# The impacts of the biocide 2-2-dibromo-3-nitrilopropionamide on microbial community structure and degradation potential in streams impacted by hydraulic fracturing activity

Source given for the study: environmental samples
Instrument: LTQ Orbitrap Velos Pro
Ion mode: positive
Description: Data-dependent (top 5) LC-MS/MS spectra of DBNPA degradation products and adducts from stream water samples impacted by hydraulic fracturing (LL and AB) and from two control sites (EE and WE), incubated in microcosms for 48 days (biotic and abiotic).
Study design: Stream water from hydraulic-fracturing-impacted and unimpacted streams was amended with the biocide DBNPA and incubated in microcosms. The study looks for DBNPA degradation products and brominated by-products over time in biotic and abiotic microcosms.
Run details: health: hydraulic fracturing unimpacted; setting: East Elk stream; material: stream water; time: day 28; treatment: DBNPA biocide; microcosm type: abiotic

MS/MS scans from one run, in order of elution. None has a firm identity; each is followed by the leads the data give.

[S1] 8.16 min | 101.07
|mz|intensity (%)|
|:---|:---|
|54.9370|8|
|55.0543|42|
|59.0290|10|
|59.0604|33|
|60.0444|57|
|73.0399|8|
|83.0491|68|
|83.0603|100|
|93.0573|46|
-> Not annotated.

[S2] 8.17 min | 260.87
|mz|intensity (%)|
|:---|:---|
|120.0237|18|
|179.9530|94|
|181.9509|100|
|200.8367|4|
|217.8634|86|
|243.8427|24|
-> Reads as inorganic or metal-containing ion. (p = 0.80)

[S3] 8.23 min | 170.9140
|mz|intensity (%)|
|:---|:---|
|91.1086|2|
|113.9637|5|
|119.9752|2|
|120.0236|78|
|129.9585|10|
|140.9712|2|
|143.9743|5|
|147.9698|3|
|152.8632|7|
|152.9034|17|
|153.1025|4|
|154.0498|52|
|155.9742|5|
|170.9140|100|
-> Reads as inorganic or metal-containing ion. (p = 0.80)

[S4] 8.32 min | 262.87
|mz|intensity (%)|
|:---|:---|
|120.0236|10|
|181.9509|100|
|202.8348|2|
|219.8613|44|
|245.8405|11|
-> Reads as inorganic or metal-containing ion. (p = 0.80)

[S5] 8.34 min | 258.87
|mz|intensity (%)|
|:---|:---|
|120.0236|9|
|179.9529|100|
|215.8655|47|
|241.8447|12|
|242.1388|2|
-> Reads as inorganic or metal-containing ion. (p = 0.80)

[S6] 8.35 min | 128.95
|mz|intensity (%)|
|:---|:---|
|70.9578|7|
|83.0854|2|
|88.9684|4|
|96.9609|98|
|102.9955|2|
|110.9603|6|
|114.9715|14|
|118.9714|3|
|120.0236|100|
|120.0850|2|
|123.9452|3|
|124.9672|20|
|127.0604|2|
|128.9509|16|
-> Reads as inorganic or metal-containing ion. (p = 0.80)

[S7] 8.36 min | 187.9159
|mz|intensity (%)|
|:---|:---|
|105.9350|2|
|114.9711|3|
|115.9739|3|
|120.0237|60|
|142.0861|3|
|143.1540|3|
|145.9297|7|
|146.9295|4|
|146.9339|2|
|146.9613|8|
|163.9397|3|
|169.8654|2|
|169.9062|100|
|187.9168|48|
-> Reads as inorganic or metal-containing ion. (p = 0.80)

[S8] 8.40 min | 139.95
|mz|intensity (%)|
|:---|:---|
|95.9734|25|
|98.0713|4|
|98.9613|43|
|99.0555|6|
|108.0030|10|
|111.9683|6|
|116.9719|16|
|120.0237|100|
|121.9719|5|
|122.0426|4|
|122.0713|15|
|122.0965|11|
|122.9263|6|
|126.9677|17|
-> Not annotated.

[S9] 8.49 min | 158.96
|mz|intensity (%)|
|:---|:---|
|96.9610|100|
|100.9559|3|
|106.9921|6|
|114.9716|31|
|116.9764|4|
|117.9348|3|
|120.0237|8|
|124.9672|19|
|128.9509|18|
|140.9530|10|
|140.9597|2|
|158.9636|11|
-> Reads as inorganic or metal-containing ion. (p = 0.80)

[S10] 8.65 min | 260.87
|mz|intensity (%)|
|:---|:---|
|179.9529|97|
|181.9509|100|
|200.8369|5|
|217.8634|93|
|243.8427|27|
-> Reads as inorganic or metal-containing ion. (p = 0.80)

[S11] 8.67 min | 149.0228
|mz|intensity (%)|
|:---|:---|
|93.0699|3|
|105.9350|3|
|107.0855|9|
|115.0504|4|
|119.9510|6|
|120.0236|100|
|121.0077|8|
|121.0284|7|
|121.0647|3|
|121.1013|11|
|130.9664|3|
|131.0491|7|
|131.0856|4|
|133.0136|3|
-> Not annotated.

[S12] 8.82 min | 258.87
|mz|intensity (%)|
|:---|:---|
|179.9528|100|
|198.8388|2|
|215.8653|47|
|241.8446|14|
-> Reads as inorganic or metal-containing ion. (p = 0.80)

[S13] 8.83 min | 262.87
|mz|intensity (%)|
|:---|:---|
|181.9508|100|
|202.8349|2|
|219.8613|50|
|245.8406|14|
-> Reads as inorganic or metal-containing ion. (p = 0.80)

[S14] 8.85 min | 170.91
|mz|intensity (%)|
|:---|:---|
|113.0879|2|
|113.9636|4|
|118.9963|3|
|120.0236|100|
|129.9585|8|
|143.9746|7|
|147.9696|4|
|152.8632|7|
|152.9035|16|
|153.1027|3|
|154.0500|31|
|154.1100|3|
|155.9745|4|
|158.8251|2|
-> Reads as inorganic or metal-containing ion. (p = 0.80)

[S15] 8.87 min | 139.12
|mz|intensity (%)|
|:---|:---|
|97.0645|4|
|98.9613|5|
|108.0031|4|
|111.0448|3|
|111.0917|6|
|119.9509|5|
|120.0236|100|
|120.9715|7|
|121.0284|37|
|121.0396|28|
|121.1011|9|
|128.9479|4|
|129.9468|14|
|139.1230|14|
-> Unknown.

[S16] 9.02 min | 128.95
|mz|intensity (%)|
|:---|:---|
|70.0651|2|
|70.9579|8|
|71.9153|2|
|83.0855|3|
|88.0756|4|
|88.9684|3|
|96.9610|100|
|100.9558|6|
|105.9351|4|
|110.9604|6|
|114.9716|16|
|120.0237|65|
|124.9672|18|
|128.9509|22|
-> Reads as inorganic or metal-containing ion. (p = 0.80)

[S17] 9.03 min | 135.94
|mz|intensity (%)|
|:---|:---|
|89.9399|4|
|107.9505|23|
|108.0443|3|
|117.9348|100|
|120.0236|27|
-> Reads as inorganic or metal-containing ion. (p = 0.80)

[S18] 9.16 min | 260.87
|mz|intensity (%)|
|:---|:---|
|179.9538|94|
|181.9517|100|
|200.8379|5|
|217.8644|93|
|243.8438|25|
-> Reads as inorganic or metal-containing ion. (p = 0.80)

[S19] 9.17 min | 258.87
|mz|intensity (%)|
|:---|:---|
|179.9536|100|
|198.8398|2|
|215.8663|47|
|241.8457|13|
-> Reads as inorganic or metal-containing ion. (p = 0.80)

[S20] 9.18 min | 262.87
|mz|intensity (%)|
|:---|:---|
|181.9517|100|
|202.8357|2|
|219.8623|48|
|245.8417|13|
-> Reads as inorganic or metal-containing ion. (p = 0.80)

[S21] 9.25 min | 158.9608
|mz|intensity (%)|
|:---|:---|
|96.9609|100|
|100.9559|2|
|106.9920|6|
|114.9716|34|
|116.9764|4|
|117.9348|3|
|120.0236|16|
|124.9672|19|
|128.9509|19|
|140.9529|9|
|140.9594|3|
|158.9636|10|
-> Reads as inorganic or metal-containing ion. (p = 0.80)

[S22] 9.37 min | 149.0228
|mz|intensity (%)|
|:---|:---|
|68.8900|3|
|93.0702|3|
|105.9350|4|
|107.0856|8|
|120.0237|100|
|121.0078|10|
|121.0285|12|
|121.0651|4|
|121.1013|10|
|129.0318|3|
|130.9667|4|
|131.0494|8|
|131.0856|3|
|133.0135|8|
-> No annotation.

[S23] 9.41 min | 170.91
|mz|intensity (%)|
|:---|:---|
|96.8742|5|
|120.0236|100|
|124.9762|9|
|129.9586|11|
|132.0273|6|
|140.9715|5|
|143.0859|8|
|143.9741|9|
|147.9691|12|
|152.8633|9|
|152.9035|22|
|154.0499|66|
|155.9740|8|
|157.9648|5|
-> Reads as inorganic or metal-containing ion. (p = 0.80)

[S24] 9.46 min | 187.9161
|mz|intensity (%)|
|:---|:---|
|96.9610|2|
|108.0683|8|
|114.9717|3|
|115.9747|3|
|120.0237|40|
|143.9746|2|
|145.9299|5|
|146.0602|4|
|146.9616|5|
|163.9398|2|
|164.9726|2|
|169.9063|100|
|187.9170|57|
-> Reads as inorganic or metal-containing ion. (p = 0.80)

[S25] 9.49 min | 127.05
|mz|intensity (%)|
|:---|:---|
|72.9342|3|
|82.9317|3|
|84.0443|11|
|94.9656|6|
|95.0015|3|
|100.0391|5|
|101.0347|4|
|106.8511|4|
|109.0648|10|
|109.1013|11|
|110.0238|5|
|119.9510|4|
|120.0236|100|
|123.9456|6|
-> Unassigned.

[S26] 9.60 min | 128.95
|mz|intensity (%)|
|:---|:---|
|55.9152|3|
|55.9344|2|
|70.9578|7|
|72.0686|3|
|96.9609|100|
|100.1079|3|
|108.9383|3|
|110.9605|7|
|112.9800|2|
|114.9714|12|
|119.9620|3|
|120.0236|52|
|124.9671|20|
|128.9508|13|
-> Reads as inorganic or metal-containing ion. (p = 0.80)

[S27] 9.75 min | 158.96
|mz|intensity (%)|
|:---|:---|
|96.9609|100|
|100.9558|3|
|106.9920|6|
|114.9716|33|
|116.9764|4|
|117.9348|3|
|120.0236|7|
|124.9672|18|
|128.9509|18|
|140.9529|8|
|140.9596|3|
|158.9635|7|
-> Reads as inorganic or metal-containing ion. (p = 0.80)

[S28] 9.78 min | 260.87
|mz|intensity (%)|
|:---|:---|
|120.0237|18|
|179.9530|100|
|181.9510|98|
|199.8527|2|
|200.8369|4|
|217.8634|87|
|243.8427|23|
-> Reads as inorganic or metal-containing ion. (p = 0.80)

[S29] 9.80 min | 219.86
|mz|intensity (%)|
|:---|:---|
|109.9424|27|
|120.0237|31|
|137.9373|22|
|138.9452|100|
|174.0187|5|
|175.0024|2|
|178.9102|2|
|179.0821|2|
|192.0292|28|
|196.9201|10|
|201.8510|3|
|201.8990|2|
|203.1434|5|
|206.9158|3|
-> Reads as inorganic or metal-containing ion. (p = 0.80)
